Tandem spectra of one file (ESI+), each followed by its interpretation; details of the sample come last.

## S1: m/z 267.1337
84.045|47 "C4H6NO+"
101.071|36
103.039|54 "C4H7O3+"
120.081|724 "C8H10N+"
166.086|999 "C9H12NO2+"
203.120|38
221.129|192 "C12H17N2O2+ (CH2O2 lost)"
249.124|205 "C13H17N2O3+ (H2O lost)"
250.107|51 "C13H16NO4+ (NH3 lost)"
267.134|521 "C13H19N2O4+ (precursor)"
Call: [M+H]+ of C13H18N2O4; probably H-Thr-Phe-OH, CC(O)C(N)C(=O)NC(Cc1ccccc1)C(=O)O or a near isomer. Class: Carboxylic acids and derivatives. (p = 0.84). Retention 153 s.
Structure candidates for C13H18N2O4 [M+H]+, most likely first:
  H-Thr-Phe-OH, CC(O)C(N)C(=O)NC(Cc1ccccc1)C(=O)O (0.84)
  something else (0.16)

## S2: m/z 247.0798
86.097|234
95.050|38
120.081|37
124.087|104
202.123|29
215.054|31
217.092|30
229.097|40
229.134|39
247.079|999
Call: Mass differences fit CH4O to 215.054. By mass alone: 124.087 C6H10N3+, 95.050 C6H7O+. Retention 38 s.

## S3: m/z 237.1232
107.086|42 "C8H11+"
120.058|45
120.081|999 "C8H10N+"
136.076|39
146.060|44 "C9H8NO+ (C3H9NO2 lost)"
166.086|97 "C9H12NO2+ (C3H5NO lost)"
192.103|40 "C11H14NO2+ (CH3NO lost)"
219.114|99
220.096|52
237.125|813 "C12H17N2O3+ (precursor)"
Call: Best ion formula, uncertain: C12H17N2O3+. This spectrum alone may not be enough to confirm it. (p = 0.66). Retention 87 s.

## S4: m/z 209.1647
89.060|752
96.081|999 "C6H10N+"
103.076|197
113.108|280 "C6H13N2+ (C6H8O lost)"
133.086|198
135.081|190 "C9H11O+ (C3H10N2 lost)"
149.096|217 "C10H13O+ (C2H8N2 lost)"
163.075|268
191.118|610
209.164|811 "C12H21N2O+ (precursor)"
Call: Best ion formula, uncertain: C12H21N2O+. (p = 0.88). Retention 138 s.

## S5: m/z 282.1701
120.081|22 "C8H10N+"
136.062|27
178.086|26 "C10H12NO2+"
194.118|23 "C11H16NO2+ (C4H8O2 lost)"
218.118|22 "C13H16NO2+ (C2H8O2 lost)"
236.128|39 "C13H18NO3+ (C2H6O lost)"
264.083|35
264.121|40
264.163|24
282.171|999 "C15H24NO4+ (precursor)"
Call: Ion C15H24NO4+, likely [M+H]+ of C15H23NO4; structure open. (p = 0.80). Retention 48 s.

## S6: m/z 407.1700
89.060|410 "C4H9O2+"
283.133|286 "C18H19O3+"
297.149|327 "C19H21O3+"
315.159|311 "C19H23O4+ (C2H4O4 lost)"
325.144|490 "C20H21O4+ (CH6O4 lost)"
343.154|480 "C20H23O5+ (CH2O2 + H2O lost)"
361.166|287 "C20H25O6+ (CH2O2 lost)"
371.148|406
389.159|767
407.170|999 "C21H27O8+ (precursor)"
Call: Ion C21H27O8+, likely [M+H]+ of C21H26O8; structure open. (p = 0.80). Retention 310 s.

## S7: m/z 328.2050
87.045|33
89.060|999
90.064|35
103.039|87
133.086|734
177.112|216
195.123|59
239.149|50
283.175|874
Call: Likely heptaethylene glycol, OCCOCCOCCOCCOCCOCCOCCO (C14H30O8, [M+H]+). What was isolated is the M+1 isotope of that ion. (p = 0.76). Retention 171 s.

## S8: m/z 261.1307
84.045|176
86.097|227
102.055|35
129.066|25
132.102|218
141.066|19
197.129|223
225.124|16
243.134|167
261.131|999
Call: By mass alone: 141.066 C6H9N2O2+, 132.102 C6H14NO2+, 129.066 C5H9N2O2+. Retention 119 s.

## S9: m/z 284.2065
89.060|847 "C4H9O2+"
133.086|652 "C6H13O3+"
151.097|60 "C6H15O4+"
177.113|104
220.098|72
238.108|63
239.149|999 "C10H23O6+ (C2H7N lost)"
266.101|105
266.141|76
266.176|67
Call: [M+NH4]+ of C12H26O6; best candidate, uncertain: 3,6,9,12,15-Pentaoxaheptadecan-1-ol, CCOCCOCCOCCOCCOCCO. Class: Organooxygen compounds. (p = 0.52). Retention 105 s.
Structure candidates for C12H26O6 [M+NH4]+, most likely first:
  3,6,9,12,15-Pentaoxaheptadecan-1-ol, CCOCCOCCOCCOCCOCCO (0.52)
  something else (0.48)

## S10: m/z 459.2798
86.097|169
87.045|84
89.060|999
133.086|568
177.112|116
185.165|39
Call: By mass alone: 133.086 C6H13O3+, 89.060 C4H9O2+, 87.045 C4H7O2+, 86.097 C5H12N+. Commonly read as 133.086 (polyethylene glycol unit), 89.060 (polyethylene glycol unit), 86.097 (leucine or isoleucine immonium), though other structures fit. Retention 225 s.

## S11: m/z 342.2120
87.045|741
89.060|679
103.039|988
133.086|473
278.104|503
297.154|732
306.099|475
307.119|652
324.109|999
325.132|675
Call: The ion is C14H32NO8+. Much of the strong signal is not assigned to this ion. Retention 170 s.

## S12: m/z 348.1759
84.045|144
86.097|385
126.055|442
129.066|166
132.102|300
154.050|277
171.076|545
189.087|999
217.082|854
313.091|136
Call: By mass alone: 171.076 C7H11N2O3+, 154.050 C7H8NO3+, 132.102 C6H14NO2+, 129.066 C5H9N2O2+, 126.055 C6H8NO2+, 86.097 C5H12N+, 84.045 C4H6NO+. Commonly read as 86.097 (leucine or isoleucine immonium), though other structures fit. Retention 146 s.

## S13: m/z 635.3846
87.045|180 "C4H7O2+"
89.060|999 "C4H9O2+ (*CCOCCO)"
131.071|31
133.086|558 "C6H13O3+ (*CCOCCOCCO)"
177.112|92 "C8H17O4+ (*CCOCCOCCOCCO)"
Call: Likely HO-PEG14-OH, OCCOCCOCCOCCOCCOCCOCCOCCOCCOCCOCCOCCOCCOCCO (C28H58O15, [M+H]+). Class: Organooxygen compounds. (p = 0.83). Retention 279 s.
Structure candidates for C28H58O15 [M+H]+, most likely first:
  HO-PEG14-OH, OCCOCCOCCOCCOCCOCCOCCOCCOCCOCCOCCOCCOCCOCCO (0.83)
  something else (0.17)

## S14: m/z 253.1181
87.045|149 "C4H7O2+"
89.060|289 "C4H9O2+"
103.039|479 "C4H7O3+"
120.081|733 "C8H10N+"
133.086|157 "C6H13O3+"
166.086|782 "C9H12NO2+ (C3H5NO2 lost)"
207.113|260 "C11H15N2O2+ (CH2O2 lost)"
235.110|414
236.091|93
253.119|999 "C12H17N2O4+ (precursor)"
Call: Tentatively Ser-phe, NC(CO)C(=O)NC(Cc1ccccc1)C(=O)O or a related isomer (C12H16N2O4, [M+H]+). Class: Carboxylic acids and derivatives. (p = 0.57). Retention 102 s.

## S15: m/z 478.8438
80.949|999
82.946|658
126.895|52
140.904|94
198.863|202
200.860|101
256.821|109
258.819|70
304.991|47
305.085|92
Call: Likely inorganic or metal-containing ion. (p = 0.80). Retention 36 s.

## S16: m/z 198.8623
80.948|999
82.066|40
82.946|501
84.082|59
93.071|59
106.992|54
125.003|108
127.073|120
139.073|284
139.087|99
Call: No annotation. Retention 37 s.

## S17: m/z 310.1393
87.056|113 "C3H7N2O+"
120.081|560 "C8H10N+"
144.081|75 "C10H10N+"
162.091|163 "C10H12NO+"
166.086|42 "C9H12NO2+"
207.113|999 "C11H15N2O2+"
223.108|66 "C11H15N2O3+ (C3H5NO2 lost)"
235.108|78 "C12H15N2O3+ (C2H5NO2 lost)"
292.120|44
293.113|33
Call: [M+H]+ of C14H19N3O5; probably Ser-Phe-Gly, NC(CO)C(=O)NC(Cc1ccccc1)C(=O)NCC(=O)O or a near isomer. Class: Polypeptides. (p = 0.72). Retention 136 s.
Structure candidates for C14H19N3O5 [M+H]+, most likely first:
  Ser-Phe-Gly, NC(CO)C(=O)NC(Cc1ccccc1)C(=O)NCC(=O)O (0.72)
  something else (0.28)

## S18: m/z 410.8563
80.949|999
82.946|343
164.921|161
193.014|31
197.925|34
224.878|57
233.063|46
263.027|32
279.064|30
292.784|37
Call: Likely inorganic or metal-containing ion. (p = 0.80). Retention 35 s.

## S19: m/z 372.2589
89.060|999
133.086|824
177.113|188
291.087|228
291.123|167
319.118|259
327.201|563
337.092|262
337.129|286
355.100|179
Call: The ion is C16H38NO8+. A better scan would help confirm this. Retention 161 s.

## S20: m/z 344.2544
86.097|999 "C5H12N+"
148.112|47 "C10H14N+"
185.165|879 "C10H21N2O+"
213.160|253 "C11H21N2O2+"
245.186|73 "C12H25N2O3+ (C5H9NO lost)"
263.127|43
291.123|51
309.096|51
309.133|74
327.144|46
Call: Tentatively Val-Leu-Ile, CCC(C)C(NC(=O)C(CC(C)C)NC(=O)C(N)C(C)C)C(=O)O or a related isomer (C17H33N3O4, [M+H]+). Class: Polypeptides. (p = 0.51). Retention 255 s.

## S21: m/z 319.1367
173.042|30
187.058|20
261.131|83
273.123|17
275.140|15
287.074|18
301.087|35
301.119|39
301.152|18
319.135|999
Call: No annotation. Retention 49 s.

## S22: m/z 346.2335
86.097|233 "C5H12N+"
101.071|146 "C4H9N2O+"
142.123|50 "C8H16NO+"
143.118|60 "C7H15N2O+"
187.144|999 "C9H19N2O2+"
215.139|191 "C10H19N2O3+"
232.110|76
250.120|63
285.012|46
329.038|82
Call: Tentatively Thr-Ile-Leu, CCC(C)C(NC(=O)C(N)C(C)O)C(=O)NC(CC(C)C)C(=O)O or a related isomer (C16H31N3O5, [M+H]+). Class: Polypeptides. (p = 0.51). Retention 246 s.
Structure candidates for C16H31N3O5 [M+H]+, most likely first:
  Thr-Ile-Leu, CCC(C)C(NC(=O)C(N)C(C)O)C(=O)NC(CC(C)C)C(=O)O (0.08)
  Thr-Ile-Ile, CCC(C)C(NC(=O)C(NC(=O)C(N)C(C)O)C(C)CC)C(=O)O (0.05)
  Thr-Leu-Leu, CC(C)CC(NC(=O)C(CC(C)C)NC(=O)C(N)C(C)O)C(=O)O (0.05)
  Thr-Leu-Ile, CCC(C)C(NC(=O)C(CC(C)C)NC(=O)C(N)C(C)O)C(=O)O (0.04)
  something else (0.78)

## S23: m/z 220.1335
146.096|8 "C10H12N+ (C3H6O2 lost)"
160.112|10 "C11H14N+ (C2H4O2 lost)"
162.091|8 "C10H12NO+ (C3H6O lost)"
174.091|10 "C11H12NO+ (C2H6O lost)"
174.128|17 "C12H16N+ (CH2O2 lost)"
176.107|9 "C11H14NO+ (C2H4O lost)"
202.089|13
202.106|10
202.123|32 "C13H16NO+ (H2O lost)"
220.133|999 "C13H18NO2+ (precursor)"
Call: Best ion formula, uncertain: C13H18NO2+. (p = 0.87). Retention 41 s.

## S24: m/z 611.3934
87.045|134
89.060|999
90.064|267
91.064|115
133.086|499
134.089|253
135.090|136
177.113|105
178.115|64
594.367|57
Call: By mass alone: 133.086 C6H13O3+, 89.060 C4H9O2+, 87.045 C4H7O2+. Commonly read as 133.086 (polyethylene glycol unit), 89.060 (polyethylene glycol unit), though other structures fit. Retention 271 s.

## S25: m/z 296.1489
85.029|29 "C4H5O2+"
136.076|64 "C8H10NO+"
193.098|42
218.081|31 "C12H12NO3+ (C3H10O2 lost)"
250.108|31 "C13H16NO4+ (C2H6O lost)"
251.103|40
278.105|127
278.145|34
279.097|58
296.150|999 "C15H22NO5+ (precursor)"
Call: Best ion formula, uncertain: C15H22NO5+. (p = 0.63). Retention 56 s.

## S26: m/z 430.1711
285.113|490 "C17H17O4+"
331.081|433
331.118|685 "C18H19O6+ (CH9NO4 lost)"
349.091|541
349.129|912 "C18H21O7+ (CH7NO3 lost)"
359.113|631 "C19H19O7+ (H9NO3 lost)"
377.080|482
377.125|999
395.088|867
395.141|887
Call: The ion is C19H28NO10+. (p = 1.00). Retention 174 s.

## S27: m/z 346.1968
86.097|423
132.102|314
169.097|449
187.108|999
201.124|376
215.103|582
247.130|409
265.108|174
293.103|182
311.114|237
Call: Formula candidates: C15H28N3O6+ (69% of fragment height). Top candidate: [M+H]+ of C15H27N3O6. If C15H28N3O6+: main product ions: 247.130 C10H19N2O5+, 215.103 C9H15N2O4+, 201.124 C9H17N2O3+, 187.108 C8H15N2O3+, 169.097 C8H13N2O2+, 132.102 C6H14NO2+, 86.097 C5H12N+. Retention 207 s.

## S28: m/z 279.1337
136.076|53 "C8H10NO+"
149.024|67 "C8H5O3+"
215.140|36
219.057|54
233.092|44 "C12H13N2O3+ (C2H6O lost)"
233.129|55 "C13H17N2O2+ (CH2O2 lost)"
261.087|67
261.123|166 "C14H17N2O3+ (H2O lost)"
262.108|48 "C14H16NO4+ (NH3 lost)"
279.135|999 "C14H19N2O4+ (precursor)"
Call: Ion C14H19N2O4+, likely [M+H]+ of C14H18N2O4; structure open. (p = 0.82). Retention 80 s.

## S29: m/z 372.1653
87.045|81 "C4H7O2+"
89.060|999 "C4H9O2+"
90.064|294
103.039|249 "C4H7O3+"
133.086|434 "C6H13O3+"
134.089|253
273.113|80 "C16H17O4+ (CH9NO4 lost)"
291.123|87 "C16H19O5+ (CH7NO3 lost)"
319.118|105 "C17H19O6+ (2 H2O + NH3 lost)"
337.129|142 "C17H21O7+ (H2O + NH3 lost)"
Call: The ion is C17H26NO8+. A better scan would help confirm this. (p = 0.93). Retention 207 s.

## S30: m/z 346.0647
86.097|266
101.071|137
187.144|999
204.115|123 "C13H16O2+•"
215.139|217
232.110|342 "C14H16O3+•"
250.120|265 "C14H18O4+•"
285.012|184 "C12H14BrO3+ (C2H7NO lost)"
311.112|78
329.039|336 "C14H18BrO4+ (NH3 lost)"
Call: The ion is C14H21BrNO4+. (p = 0.96). Retention 250 s.

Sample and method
Source given for the study: environmental samples
Instrument: Q Exactive
Preparation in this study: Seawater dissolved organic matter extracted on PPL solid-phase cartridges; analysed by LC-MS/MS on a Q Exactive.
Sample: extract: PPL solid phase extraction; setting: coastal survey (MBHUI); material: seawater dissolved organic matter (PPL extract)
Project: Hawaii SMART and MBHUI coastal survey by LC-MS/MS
